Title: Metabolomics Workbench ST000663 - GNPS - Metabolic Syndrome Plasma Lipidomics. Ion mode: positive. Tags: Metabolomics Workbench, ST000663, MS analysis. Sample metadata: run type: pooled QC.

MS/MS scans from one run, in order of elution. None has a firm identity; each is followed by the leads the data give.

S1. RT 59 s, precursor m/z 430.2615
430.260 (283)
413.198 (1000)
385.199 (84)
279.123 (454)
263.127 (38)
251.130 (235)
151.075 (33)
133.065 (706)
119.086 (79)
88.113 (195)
By mass alone: 119.086 C9H11+, 88.113 C5H14N+.

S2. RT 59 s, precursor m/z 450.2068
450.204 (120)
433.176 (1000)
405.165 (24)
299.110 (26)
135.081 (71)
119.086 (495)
By mass alone: 119.086 C9H11+.

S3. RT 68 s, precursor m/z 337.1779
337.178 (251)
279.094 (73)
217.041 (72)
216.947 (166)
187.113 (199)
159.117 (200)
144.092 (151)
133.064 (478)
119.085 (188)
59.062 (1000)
By mass alone: 159.117 C12H15+, 119.085 C9H11+.

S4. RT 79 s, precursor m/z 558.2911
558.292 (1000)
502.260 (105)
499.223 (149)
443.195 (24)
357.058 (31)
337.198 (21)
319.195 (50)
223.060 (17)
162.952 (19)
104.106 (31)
Neutral losses: C3H9N to 499.223. By mass alone: 104.106 C5H14NO+.

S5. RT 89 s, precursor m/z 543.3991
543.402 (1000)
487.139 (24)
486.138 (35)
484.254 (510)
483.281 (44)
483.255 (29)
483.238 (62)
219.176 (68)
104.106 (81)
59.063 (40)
Tentative composition C29H55N2O7+. Another ion of the same compound would help confirm this.

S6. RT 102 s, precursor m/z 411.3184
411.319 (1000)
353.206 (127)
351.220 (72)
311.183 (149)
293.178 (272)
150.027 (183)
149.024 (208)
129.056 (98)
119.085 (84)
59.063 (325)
By mass alone: 129.056 C6H9O3+.

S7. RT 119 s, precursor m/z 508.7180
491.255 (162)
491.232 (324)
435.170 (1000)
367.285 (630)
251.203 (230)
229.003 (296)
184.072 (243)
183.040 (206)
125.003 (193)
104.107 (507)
By mass alone: 104.107 C5H14NO+.

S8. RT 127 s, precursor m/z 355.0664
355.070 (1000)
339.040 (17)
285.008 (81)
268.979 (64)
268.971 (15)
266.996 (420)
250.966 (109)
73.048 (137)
Reads as siloxane background ion.

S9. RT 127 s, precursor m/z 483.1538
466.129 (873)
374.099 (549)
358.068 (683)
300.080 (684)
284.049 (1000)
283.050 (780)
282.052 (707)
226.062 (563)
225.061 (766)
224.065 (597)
Neutral losses: NH3 to 466.129.

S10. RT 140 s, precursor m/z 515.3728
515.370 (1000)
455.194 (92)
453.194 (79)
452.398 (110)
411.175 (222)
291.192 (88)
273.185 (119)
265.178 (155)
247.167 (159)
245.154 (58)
Tentative composition C30H52NaO5+. This scan alone may not settle the call.

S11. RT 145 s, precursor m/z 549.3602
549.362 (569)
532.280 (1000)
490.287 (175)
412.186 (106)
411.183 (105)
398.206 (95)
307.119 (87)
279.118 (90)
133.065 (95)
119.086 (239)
Neutral losses: C3H9N to 490.287. By mass alone: 119.086 C9H11+.

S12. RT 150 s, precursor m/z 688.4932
688.496 (1000) = C37H70NO10+ precursor
671.471 (261) = C37H67O10+ (loss of NH3)
671.331 (40)
653.462 (929) = C37H65O9+ (loss of H2O + NH3)
483.369 (652) = C28H51O6+
415.233 (528) = C21H35O8+
397.222 (615)
227.128 (345) = C12H19O4+
184.074 (243) = C9H12O4+•
171.101 (80) = C9H15O3+
Tentative composition C37H70NO10+.

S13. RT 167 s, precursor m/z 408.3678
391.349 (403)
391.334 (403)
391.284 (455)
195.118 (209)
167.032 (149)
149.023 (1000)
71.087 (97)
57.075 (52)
Ion formula C22H50NO5+; adduct and structure open. This scan alone may not settle the call.

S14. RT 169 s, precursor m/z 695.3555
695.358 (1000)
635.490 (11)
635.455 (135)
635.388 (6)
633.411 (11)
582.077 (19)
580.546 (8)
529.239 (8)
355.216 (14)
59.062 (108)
Tentative composition C35H57N2O8P2+. Another ion of the same compound would help confirm this.

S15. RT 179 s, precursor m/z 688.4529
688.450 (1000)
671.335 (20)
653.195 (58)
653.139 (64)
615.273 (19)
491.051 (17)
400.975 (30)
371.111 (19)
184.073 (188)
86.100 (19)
Likely the lipid PS 30:1 (C36H68NO10P, [M+H-H2O]+).

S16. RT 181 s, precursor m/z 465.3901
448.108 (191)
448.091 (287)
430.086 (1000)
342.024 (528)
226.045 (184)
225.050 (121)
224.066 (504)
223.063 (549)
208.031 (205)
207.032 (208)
Tentative composition C27H54NaO4+. Another ion of the same compound would help confirm this. Some main peaks are unassigned, so the spectrum may be mixed.

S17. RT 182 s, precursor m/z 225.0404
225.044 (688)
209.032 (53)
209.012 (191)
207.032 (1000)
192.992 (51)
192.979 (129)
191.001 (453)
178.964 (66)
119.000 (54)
Reads as siloxane background ion.

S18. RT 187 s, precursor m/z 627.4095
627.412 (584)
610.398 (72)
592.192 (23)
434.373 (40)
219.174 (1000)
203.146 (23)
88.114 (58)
Formula candidates: C34H59O10+ 0.16.

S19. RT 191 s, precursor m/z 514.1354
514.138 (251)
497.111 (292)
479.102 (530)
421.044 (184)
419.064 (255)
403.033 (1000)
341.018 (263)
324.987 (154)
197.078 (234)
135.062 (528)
Neutral losses: NH3 to 497.111, H2O + NH3 to 479.102.

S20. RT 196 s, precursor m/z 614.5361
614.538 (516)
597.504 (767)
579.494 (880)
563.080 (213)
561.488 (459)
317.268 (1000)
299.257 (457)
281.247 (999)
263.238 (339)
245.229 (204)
Not annotated.

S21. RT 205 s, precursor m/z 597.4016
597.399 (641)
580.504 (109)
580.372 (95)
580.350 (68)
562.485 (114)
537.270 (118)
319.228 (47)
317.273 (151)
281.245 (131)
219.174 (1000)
Formula candidates: C34H53N4O5+ 0.08.

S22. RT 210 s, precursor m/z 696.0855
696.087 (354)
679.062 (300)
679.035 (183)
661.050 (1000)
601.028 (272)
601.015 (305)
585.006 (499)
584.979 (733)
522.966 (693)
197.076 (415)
Neutral losses: NH3 to 679.062, H2O + NH3 to 661.050.

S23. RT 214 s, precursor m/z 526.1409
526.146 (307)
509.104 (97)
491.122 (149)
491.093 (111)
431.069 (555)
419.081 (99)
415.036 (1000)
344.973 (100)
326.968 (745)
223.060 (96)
Reads as siloxane background ion.

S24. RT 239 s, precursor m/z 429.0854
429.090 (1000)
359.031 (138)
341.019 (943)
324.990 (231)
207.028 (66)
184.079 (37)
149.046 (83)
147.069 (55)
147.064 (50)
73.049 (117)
Reads as siloxane background ion.

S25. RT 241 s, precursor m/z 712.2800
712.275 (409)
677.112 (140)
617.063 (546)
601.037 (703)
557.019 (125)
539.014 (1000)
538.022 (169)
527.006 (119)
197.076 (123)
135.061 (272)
Not annotated.

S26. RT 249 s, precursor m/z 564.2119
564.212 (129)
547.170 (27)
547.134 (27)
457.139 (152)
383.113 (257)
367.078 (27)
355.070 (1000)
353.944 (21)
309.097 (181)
Reads as siloxane background ion.

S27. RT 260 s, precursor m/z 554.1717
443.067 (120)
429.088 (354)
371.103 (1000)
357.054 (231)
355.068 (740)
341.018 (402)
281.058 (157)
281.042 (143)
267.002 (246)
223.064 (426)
Reads as siloxane background ion.

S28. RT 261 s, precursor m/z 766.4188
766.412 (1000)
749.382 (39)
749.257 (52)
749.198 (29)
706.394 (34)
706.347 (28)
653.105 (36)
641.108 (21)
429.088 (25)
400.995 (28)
No annotation.

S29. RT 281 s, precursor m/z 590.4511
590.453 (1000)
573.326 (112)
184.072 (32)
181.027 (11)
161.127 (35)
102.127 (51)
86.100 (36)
Tentative composition C32H65NO6P+.

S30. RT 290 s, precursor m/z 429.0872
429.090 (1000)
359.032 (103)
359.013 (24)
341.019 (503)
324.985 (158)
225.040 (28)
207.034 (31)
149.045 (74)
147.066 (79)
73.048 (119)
Reads as siloxane background ion.

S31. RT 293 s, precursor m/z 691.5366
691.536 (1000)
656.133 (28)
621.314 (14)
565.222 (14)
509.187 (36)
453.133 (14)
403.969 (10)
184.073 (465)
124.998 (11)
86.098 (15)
Formula candidates: C37H76N2O7P+ 0.09.

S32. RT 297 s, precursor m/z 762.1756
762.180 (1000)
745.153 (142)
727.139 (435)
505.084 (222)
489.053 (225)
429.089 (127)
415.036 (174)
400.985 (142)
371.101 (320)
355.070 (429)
Neutral losses: NH3 to 745.153, H2O + NH3 to 727.139.

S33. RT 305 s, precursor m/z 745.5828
745.586 (1000) = C41H82N2O7P+ precursor
728.508 (118)
727.583 (45)
715.491 (36)
463.327 (75)
392.283 (51)
391.287 (94)
355.376 (78)
354.381 (81)
184.074 (386) = C5H15NO4P+
Likely the lipid SM 36:2;O3 (C41H81N2O7P, [M+H]+).

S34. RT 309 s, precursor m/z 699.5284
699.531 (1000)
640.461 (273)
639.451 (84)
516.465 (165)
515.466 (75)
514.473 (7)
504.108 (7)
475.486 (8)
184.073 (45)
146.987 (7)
Tentative composition C37H75N2NaO6P+. The selected precursor is its M+2 isotope peak.
